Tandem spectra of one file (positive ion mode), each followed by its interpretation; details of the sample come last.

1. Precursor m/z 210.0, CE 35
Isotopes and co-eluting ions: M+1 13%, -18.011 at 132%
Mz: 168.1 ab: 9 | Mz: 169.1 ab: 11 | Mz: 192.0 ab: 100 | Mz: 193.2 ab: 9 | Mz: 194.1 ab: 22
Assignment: Reads as inorganic or metal-containing ion. A better scan would help confirm this. Confidence 0.78. Elutes at 398 s.

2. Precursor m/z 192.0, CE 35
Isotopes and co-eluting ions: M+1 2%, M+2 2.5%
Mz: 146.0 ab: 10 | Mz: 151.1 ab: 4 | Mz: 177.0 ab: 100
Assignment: Reads as inorganic or metal-containing ion. Confidence 0.65. Elutes at 400 s.

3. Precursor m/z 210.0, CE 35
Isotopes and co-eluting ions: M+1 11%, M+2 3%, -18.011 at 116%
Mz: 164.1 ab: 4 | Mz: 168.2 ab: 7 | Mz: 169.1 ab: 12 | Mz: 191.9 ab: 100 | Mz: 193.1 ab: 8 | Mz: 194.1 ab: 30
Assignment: Reads as inorganic or metal-containing ion. A better scan would help confirm this. Confidence 0.78. Elutes at 401 s.

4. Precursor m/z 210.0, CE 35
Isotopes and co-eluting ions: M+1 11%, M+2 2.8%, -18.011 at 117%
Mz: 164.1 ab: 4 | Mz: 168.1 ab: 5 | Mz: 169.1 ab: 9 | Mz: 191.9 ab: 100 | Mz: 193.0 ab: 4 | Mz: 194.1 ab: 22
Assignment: Reads as inorganic or metal-containing ion. Confidence 0.80. Elutes at 403 s.

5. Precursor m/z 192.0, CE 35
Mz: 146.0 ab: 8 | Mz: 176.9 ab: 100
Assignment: Reads as inorganic or metal-containing ion. Confidence 0.65. Elutes at 406 s.

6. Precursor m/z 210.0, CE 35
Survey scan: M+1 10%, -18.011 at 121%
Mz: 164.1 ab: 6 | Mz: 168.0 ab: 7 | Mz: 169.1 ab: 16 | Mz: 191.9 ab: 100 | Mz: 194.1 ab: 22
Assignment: Reads as inorganic or metal-containing ion. A better scan would help confirm this. Confidence 0.78. Elutes at 406 s.

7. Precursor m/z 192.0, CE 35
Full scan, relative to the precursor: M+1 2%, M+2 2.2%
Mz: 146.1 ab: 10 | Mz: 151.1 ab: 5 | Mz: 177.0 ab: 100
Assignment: Reads as inorganic or metal-containing ion. Confidence 0.65. Elutes at 408 s.

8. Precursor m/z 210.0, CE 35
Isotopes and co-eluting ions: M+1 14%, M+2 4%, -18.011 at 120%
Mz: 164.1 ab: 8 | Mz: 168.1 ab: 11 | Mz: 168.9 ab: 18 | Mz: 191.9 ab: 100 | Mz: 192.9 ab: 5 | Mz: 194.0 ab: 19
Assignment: Reads as inorganic or metal-containing ion. A better scan would help confirm this. Confidence 0.78. Elutes at 409 s.

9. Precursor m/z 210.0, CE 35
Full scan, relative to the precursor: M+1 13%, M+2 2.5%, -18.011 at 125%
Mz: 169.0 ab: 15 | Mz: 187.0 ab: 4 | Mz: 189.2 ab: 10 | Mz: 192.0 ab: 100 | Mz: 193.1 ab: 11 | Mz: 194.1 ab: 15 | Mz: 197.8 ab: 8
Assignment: Reads as inorganic or metal-containing ion. A better scan would help confirm this. Confidence 0.78. Elutes at 414 s.

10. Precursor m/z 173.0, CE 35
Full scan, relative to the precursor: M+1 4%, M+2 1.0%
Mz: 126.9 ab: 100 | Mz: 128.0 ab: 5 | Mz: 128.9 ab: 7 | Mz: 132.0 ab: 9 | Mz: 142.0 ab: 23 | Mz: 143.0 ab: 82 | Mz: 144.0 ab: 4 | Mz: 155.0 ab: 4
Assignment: Reads as inorganic or metal-containing ion. A better scan would help confirm this. Confidence 0.78. Elutes at 423 s.

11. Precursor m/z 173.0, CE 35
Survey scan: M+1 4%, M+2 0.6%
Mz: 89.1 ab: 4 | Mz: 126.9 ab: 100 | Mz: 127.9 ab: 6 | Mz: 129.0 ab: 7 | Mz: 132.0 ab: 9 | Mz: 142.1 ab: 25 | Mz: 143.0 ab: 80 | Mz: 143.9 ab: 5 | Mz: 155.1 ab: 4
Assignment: Reads as inorganic or metal-containing ion. A better scan would help confirm this. Confidence 0.78. Elutes at 425 s.

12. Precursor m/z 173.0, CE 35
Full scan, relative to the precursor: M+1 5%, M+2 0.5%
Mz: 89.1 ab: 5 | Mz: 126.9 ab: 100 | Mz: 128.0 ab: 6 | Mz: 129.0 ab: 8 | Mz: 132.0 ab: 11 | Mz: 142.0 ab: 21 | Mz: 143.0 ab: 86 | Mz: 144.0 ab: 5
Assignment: Reads as inorganic or metal-containing ion. A better scan would help confirm this. Confidence 0.78. Elutes at 427 s.

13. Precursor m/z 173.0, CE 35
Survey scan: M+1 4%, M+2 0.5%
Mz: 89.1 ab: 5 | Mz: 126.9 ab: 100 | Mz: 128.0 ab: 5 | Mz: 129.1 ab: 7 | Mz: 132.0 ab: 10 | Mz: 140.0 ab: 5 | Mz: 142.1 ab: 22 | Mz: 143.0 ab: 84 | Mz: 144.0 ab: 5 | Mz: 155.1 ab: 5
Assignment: Reads as inorganic or metal-containing ion. A better scan would help confirm this. Confidence 0.78. Elutes at 430 s.

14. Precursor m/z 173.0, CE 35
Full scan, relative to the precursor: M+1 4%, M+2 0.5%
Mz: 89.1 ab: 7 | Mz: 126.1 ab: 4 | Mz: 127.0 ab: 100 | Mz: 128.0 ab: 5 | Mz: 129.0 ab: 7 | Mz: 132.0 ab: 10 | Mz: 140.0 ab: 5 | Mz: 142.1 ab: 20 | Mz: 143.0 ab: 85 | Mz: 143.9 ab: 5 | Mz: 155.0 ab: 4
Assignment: Reads as inorganic or metal-containing ion. A better scan would help confirm this. Confidence 0.78. Elutes at 432 s.

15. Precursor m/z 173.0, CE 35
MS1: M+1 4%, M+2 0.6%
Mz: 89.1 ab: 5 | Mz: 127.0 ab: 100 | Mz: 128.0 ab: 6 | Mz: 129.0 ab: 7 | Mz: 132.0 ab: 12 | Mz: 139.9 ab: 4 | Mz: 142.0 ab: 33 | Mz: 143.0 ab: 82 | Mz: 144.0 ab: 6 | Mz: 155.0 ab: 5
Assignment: Reads as inorganic or metal-containing ion. A better scan would help confirm this. Confidence 0.78. Elutes at 435 s.

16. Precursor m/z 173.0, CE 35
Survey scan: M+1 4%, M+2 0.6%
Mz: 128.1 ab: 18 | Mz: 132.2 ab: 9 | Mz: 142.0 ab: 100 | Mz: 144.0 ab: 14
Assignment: Reads as inorganic or metal-containing ion. A better scan would help confirm this. Confidence 0.78. Elutes at 436 s.

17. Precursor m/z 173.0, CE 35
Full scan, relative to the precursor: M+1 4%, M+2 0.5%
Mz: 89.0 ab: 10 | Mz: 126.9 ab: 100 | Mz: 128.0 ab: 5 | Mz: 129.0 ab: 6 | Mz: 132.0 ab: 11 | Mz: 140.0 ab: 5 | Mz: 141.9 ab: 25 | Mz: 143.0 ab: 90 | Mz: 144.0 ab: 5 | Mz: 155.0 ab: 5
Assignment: Reads as inorganic or metal-containing ion. Confidence 0.65. Elutes at 437 s.

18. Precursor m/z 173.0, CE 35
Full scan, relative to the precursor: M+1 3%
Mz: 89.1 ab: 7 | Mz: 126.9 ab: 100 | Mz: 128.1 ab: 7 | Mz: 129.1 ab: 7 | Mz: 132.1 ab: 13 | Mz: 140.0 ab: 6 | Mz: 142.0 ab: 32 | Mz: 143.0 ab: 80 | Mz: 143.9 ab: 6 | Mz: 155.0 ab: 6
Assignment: Reads as inorganic or metal-containing ion. A better scan would help confirm this. Confidence 0.78. Elutes at 440 s.

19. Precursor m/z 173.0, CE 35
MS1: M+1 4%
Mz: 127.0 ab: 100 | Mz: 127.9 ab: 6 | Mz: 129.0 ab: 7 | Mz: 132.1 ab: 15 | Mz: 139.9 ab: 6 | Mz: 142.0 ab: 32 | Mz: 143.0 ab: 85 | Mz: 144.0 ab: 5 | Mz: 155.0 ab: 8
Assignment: Reads as inorganic or metal-containing ion. A better scan would help confirm this. Confidence 0.78. Elutes at 442 s.

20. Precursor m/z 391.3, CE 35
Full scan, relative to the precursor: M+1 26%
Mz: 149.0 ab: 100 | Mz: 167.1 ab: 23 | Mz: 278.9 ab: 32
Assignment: Reads as siloxane background ion. A better scan would help confirm this. Confidence 0.93. Elutes at 442 s.

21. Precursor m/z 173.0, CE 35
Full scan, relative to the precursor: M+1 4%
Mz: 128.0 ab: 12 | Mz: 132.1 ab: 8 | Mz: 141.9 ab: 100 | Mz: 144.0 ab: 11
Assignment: Reads as inorganic or metal-containing ion. A better scan would help confirm this. Confidence 0.78. Elutes at 444 s.

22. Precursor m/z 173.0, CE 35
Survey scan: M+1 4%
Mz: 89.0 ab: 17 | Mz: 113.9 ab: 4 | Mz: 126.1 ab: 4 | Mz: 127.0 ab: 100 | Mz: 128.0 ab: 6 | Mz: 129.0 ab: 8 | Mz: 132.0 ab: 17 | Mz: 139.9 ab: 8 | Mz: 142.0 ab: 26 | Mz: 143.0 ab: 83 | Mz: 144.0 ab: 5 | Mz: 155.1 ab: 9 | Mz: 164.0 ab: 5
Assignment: Reads as inorganic or metal-containing ion. A better scan would help confirm this. Confidence 0.78. Elutes at 445 s.

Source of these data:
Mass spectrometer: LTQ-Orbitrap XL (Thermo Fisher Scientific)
Run details: blank injection
Project: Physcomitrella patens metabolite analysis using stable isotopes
